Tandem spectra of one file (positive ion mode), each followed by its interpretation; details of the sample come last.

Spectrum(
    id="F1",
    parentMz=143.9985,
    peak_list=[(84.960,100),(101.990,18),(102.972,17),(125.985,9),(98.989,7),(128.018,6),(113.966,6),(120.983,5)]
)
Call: Likely inorganic or metal-containing ion. Retention 12 s.

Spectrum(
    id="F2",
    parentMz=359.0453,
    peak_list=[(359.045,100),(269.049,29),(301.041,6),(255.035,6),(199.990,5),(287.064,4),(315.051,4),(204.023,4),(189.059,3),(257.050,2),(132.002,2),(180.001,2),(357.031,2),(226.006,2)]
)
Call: Candidate ion formulas, none certain: C15H11N4O5S+, score 0.42. Retention 16 s.

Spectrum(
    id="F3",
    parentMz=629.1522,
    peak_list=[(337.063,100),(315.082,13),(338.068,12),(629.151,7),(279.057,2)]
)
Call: Candidate ion formulas, none certain: C30H29O15+, score 0.33. Retention 18 s.

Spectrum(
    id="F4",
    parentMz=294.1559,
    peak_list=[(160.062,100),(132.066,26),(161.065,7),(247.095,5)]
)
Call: Ion C12H24NO7+, likely [M+H]+ of C12H23NO7; structure open. Retention 25 s.
Peak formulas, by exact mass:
  132.066 C5H10NO3+
  160.062 C6H10NO4+

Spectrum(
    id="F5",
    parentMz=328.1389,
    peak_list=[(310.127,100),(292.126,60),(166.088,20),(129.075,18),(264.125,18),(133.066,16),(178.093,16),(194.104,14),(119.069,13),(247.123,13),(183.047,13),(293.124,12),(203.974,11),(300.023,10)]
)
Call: Ion C15H22NO7+, likely [M+H]+ of C15H21NO7; structure open. This scan alone may not settle the call. Retention 43 s.
Peak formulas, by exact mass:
  119.069 C5H11O3+
  133.066 C9H9O+
  166.088 C9H12NO2+
  194.104 C7H16NO5+
  264.125 C14H18NO4+
  310.127 C15H20NO6+

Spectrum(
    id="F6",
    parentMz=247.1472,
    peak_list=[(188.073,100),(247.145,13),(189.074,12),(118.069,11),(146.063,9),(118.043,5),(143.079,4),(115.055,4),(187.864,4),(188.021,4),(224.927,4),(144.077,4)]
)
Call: The ion is C14H19N2O2+. This scan alone may not settle the call. Retention 120 s.
Peak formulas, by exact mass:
  115.055 C9H7+
  188.073 C11H10NO2+
  247.145 precursor

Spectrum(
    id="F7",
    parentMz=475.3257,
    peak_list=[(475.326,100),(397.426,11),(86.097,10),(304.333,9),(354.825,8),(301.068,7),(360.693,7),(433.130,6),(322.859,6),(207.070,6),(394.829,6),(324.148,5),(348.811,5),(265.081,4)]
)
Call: The ion is C24H44N4NaO4+. This ion alone may not settle the call. Retention 162 s.

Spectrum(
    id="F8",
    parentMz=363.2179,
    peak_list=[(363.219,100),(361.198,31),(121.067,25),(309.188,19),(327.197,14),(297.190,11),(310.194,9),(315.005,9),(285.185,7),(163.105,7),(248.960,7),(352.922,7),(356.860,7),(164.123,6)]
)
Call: Best ion formula, uncertain: C21H31O5+. Retention 188 s.

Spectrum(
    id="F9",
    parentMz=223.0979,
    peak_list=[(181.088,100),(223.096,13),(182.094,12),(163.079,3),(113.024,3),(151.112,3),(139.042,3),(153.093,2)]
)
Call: The ion is C12H15O4+. Retention 206 s.
Peak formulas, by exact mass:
  181.088 C10H13O3+
  223.096 precursor
Ranked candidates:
  CMPF, CCCc1oc(CCC(=O)O)c(C(=O)O)c1C as [M+H-H2O]+ 30%
  CC(=O)OC1=C(C)C(=O)C=C(C(C)C)C1=O as [M+H]+ 10%
  not listed 60%

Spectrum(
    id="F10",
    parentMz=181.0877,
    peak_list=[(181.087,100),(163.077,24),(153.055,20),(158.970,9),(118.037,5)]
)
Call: Ion C10H13O3+, likely [M+H]+ of C10H12O3; structure open. This scan alone may not settle the call. Retention 206 s.
Peak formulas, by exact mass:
  153.055 C8H9O3+
  163.077 C10H11O2+
  181.087 precursor
Ranked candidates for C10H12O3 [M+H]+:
  Ethyl 4-methoxybenzoate, CCOC(=O)c1ccc(OC)cc1 21%
  6-methyl-3,4-dihydro-2H-chromene-5,8-diol, Cc1cc(O)c2c(c1O)CCCO2 4%
  not listed 75%

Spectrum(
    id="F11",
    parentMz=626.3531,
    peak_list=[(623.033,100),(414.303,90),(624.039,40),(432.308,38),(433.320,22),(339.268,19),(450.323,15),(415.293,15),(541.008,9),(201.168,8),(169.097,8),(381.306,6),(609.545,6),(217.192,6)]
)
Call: Ion C32H52NO11+, likely [M+H]+ of C32H51NO11; structure open. Likely class: Steroids and steroid derivatives. Retention 207 s.
Peak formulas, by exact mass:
  339.268 C24H35O+
  414.303 C26H40NO3+
  450.323 C26H44NO5+
Ranked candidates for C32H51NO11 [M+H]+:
  Glycochenodeoxycholic acid 3-glucuronide, CC(CCC(=O)NCC(=O)O)C1CCC2C3C(O)CC4CC(OC5OC(C(=O)O)C(O)C(O)C5O)CCC4(C)C3CCC12C 23%
  CC(CCC(=O)NCC(=O)O)C1CCC2C3CCC4CC(OC5OC(C(=O)O)C(O)C(O)C5O)CCC4(C)C3CC(O)C12C (in silico) 8%
  not listed 69%

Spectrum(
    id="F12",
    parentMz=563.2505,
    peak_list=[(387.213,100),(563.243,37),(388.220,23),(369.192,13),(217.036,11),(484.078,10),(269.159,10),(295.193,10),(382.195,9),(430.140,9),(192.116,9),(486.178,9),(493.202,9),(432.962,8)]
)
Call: Best ion formula, uncertain: C27H40NaO11+. This scan alone may not settle the call. Retention 210 s.
Peak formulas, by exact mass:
  217.036 C8H9O7+
  269.159 C11H25O7+
  295.193 C17H27O4+
  387.213 C21H32NaO5+
  563.243 precursor

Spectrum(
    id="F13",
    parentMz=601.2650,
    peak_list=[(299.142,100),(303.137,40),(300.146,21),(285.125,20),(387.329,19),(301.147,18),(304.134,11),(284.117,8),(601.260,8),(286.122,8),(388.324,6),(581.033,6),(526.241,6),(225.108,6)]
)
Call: Best ion formula, uncertain: C33H37N4O7+. Retention 218 s.
Peak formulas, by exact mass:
  225.108 C7H17N2O6+
  284.117 C19H14N3+
  304.134 C20H18NO2+
  601.260 precursor

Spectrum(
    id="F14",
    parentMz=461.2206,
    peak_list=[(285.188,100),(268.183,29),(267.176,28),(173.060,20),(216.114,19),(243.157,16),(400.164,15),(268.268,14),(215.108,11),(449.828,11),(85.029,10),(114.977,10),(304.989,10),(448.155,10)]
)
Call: Best ion formula, uncertain: C25H33O8+. This scan alone may not settle the call. Retention 218 s.
Peak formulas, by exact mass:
  85.029 C4H5O2+
  173.060 C11H9O2+
  215.108 C14H15O2+
  243.157 C13H23O4+
  267.176 C19H23O+
  285.188 C19H25O2+

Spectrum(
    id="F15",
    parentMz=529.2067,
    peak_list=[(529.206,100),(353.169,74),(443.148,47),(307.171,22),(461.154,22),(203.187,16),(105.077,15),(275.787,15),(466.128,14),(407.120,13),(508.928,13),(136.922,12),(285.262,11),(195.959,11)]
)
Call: Best ion formula, uncertain: C26H34NaO10+. This scan alone may not settle the call. Retention 218 s.

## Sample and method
Organism or sample type: Homo sapiens
MS platform: maXis
Preparation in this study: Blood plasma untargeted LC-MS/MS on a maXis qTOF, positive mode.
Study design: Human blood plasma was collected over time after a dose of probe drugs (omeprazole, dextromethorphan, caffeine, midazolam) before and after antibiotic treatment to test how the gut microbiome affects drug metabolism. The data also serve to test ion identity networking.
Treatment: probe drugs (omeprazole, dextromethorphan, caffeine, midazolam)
Method: LC-MS/MS positive mode maXis
Clinical group: before antibiotics
Material: blood plasma
Time: 000 min after dosing
Dataset: INN - Drug Metabolism Blood
